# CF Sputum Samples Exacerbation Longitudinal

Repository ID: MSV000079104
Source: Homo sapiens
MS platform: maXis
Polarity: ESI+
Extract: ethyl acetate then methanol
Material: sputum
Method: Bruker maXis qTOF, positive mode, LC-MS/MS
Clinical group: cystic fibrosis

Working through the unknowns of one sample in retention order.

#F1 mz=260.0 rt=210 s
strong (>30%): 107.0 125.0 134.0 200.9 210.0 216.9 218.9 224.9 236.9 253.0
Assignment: Reads as inorganic or metal-containing ion. Confidence 0.65.

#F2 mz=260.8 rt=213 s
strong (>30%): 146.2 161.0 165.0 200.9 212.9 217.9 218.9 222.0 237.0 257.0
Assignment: Reads as inorganic or metal-containing ion. Confidence 0.65.

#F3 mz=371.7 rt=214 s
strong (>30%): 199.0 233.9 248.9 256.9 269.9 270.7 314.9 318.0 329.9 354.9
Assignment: Reads as inorganic or metal-containing ion. Confidence 0.65.
